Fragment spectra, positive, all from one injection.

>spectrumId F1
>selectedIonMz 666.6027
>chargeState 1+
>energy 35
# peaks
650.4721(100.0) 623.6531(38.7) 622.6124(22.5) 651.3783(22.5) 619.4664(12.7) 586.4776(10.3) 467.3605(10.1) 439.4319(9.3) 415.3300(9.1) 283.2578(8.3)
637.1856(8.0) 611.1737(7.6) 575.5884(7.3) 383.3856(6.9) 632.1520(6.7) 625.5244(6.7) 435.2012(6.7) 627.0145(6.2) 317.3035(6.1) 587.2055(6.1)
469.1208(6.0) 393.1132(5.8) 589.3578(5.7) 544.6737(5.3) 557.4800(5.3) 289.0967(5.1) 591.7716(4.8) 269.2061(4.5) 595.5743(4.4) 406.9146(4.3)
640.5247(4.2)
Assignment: Tentative composition C41H80NO5+. A better scan would help confirm this. Much of the strong signal is not assigned to this ion. RT = 97.8 min

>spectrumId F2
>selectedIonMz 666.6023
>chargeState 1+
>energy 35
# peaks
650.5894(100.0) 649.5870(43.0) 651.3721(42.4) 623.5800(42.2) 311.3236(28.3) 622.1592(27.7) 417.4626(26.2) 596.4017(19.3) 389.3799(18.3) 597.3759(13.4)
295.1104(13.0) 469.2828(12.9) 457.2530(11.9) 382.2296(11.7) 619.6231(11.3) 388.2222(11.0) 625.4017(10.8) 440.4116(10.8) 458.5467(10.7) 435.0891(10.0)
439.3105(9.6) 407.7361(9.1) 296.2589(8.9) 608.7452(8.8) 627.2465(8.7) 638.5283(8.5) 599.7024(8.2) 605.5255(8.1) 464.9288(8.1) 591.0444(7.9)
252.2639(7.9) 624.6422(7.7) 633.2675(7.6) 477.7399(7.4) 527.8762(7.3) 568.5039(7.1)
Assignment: Tentative composition C41H80NO5+. Much of the strong signal is not assigned to this ion. RT = 97.7 min

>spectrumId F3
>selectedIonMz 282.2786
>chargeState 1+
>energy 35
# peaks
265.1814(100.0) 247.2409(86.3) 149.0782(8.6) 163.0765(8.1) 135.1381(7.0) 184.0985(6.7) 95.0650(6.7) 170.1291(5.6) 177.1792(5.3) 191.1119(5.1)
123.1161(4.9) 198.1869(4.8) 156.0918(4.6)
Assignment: Tentative composition C18H36NO+. Much of the strong signal is not assigned to this ion. RT = 98.5 min

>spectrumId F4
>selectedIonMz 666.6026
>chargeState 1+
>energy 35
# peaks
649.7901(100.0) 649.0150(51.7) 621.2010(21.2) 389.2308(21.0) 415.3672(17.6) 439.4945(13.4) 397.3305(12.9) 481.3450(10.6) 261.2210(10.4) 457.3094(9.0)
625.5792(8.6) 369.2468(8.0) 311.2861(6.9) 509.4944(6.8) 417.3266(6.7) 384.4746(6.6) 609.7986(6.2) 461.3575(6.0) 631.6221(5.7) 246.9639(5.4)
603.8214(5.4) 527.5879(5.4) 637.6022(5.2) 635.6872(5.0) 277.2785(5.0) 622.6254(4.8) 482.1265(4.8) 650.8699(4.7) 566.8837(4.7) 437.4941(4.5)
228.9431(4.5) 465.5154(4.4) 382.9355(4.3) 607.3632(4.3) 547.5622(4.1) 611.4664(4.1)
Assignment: Tentative composition C41H80NO5+. A better scan would help confirm this. Much of the strong signal is not assigned to this ion. RT = 97.9 min

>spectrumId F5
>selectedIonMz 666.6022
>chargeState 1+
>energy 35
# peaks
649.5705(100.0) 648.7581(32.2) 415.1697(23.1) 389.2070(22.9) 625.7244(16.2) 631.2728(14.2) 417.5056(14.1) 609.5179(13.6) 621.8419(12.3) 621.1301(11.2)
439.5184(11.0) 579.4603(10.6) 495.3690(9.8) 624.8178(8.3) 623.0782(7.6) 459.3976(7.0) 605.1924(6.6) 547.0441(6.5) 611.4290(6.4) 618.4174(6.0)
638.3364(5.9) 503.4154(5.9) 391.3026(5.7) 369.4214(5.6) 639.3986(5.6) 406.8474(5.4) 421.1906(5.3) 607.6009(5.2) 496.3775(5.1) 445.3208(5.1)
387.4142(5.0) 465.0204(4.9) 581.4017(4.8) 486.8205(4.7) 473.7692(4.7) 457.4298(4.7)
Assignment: Tentative composition C41H80NO5+. A better scan would help confirm this. Much of the strong signal is not assigned to this ion. RT = 97.9 min

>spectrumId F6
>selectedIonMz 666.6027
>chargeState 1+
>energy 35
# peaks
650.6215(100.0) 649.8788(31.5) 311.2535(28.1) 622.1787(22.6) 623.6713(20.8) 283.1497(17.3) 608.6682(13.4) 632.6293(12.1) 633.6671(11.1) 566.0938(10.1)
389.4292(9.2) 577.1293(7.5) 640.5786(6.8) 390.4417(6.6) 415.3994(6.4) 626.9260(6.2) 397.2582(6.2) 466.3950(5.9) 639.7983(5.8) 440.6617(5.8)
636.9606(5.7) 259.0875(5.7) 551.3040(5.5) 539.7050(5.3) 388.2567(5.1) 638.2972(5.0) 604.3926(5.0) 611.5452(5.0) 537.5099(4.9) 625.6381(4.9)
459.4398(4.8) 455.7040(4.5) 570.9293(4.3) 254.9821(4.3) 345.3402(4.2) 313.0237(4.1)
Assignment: Tentative composition C41H80NO5+. Much of the strong signal is not assigned to this ion. RT = 97.7 min

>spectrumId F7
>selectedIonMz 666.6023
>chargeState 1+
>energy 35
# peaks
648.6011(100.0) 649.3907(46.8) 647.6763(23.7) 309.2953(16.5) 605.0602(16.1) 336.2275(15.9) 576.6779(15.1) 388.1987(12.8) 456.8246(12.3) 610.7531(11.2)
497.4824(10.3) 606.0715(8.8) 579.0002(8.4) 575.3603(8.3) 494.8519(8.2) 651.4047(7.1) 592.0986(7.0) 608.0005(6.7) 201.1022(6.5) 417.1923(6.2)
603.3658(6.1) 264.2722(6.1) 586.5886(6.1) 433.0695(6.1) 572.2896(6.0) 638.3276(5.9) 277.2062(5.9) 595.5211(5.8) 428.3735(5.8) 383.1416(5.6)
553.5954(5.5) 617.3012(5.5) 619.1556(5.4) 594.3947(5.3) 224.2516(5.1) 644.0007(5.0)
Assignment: Tentative composition C41H80NO5+. Much of the strong signal is not assigned to this ion. RT = 98.0 min

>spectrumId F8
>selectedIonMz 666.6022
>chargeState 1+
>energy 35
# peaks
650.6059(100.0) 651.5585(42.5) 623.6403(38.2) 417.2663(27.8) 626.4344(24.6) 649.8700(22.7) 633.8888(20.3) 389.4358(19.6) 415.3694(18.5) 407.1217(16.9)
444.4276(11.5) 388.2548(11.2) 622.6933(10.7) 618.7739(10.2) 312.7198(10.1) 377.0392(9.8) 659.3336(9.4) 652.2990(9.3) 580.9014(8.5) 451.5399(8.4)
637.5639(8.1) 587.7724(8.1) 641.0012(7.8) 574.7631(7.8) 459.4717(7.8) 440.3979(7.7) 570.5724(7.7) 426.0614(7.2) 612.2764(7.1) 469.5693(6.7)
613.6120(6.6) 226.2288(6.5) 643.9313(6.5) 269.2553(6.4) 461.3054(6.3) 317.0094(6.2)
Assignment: Tentative composition C41H80NO5+. Much of the strong signal is not assigned to this ion. RT = 98.2 min

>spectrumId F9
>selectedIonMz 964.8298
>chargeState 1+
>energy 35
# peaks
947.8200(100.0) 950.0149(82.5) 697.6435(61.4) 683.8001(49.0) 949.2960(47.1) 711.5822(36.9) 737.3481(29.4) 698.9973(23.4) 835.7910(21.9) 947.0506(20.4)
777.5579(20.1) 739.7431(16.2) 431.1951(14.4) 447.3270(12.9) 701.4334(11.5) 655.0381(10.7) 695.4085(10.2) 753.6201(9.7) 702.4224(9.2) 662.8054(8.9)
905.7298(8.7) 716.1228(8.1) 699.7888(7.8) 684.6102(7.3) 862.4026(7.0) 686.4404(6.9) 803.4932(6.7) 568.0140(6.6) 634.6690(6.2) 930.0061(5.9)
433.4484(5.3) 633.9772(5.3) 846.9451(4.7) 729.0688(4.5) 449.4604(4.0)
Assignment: Tentative composition C62H110NO6+. Much of the strong signal is not assigned to this ion. RT = 97.9 min

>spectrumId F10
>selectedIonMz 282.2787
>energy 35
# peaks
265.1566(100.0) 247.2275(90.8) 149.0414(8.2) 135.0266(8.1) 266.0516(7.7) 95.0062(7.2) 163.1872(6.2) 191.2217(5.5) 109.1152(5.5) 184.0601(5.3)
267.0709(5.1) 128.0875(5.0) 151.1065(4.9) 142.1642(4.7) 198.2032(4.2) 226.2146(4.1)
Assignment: Tentative composition C18H36NO+. Much of the strong signal is not assigned to this ion. RT = 97.7 min

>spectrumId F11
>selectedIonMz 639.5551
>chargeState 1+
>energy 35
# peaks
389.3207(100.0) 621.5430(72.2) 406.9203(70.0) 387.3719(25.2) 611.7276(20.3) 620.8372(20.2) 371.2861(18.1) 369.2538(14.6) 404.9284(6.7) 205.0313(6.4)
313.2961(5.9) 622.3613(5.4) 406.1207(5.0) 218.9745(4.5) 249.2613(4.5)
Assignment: Tentative composition C39H75O6+. Much of the strong signal is not assigned to this ion. RT = 98.4 min

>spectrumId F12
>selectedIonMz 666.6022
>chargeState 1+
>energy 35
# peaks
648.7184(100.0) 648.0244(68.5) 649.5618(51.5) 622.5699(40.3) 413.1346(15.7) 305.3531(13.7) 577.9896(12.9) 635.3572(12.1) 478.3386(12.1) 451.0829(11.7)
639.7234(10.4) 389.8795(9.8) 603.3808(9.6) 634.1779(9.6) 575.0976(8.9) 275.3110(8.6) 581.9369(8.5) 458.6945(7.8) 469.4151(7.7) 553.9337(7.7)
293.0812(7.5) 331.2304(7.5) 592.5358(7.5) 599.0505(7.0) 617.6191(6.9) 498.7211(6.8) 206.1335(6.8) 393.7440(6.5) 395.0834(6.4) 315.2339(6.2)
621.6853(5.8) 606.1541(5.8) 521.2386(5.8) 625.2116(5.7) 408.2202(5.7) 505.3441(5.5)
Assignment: Tentative composition C41H80NO5+. A better scan would help confirm this. Much of the strong signal is not assigned to this ion. RT = 97.9 min

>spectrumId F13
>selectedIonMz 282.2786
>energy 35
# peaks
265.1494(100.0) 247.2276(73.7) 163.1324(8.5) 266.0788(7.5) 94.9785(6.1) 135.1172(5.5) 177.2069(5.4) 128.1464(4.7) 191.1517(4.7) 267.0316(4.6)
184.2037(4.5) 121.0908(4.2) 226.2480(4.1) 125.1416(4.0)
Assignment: Tentative composition C18H36NO+. A better scan would help confirm this. Much of the strong signal is not assigned to this ion. RT = 97.6 min

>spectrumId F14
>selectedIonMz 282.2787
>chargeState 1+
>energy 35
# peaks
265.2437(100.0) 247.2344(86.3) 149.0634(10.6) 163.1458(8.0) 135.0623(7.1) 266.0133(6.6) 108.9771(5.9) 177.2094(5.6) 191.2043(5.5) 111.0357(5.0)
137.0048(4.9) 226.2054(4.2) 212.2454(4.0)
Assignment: Tentative composition C18H36NO+. Much of the strong signal is not assigned to this ion. RT = 98.0 min

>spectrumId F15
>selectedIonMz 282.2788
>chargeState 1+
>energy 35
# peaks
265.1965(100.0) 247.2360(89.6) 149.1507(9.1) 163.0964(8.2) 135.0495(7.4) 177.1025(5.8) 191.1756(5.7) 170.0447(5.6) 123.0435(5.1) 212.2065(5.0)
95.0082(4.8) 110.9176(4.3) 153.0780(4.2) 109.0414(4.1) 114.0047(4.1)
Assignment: Tentative composition C18H36NO+. Much of the strong signal is not assigned to this ion. RT = 98.5 min

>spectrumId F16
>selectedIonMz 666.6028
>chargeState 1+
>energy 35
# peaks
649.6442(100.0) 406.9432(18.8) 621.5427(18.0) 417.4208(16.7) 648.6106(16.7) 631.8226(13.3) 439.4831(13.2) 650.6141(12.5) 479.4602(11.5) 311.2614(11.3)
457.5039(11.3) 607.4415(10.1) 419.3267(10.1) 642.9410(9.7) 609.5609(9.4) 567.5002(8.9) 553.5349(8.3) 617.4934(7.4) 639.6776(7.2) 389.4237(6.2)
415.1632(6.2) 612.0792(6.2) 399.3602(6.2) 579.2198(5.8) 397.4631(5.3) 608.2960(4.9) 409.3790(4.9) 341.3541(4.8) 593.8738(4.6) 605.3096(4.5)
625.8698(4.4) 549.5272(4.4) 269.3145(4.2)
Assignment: Tentative composition C41H80NO5+. Much of the strong signal is not assigned to this ion. RT = 98.3 min

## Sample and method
Acquired on: LTQ-FT (Thermo Fisher Scientific)
This injection: blank or medium control
Title: LC-MS analysis of parsley
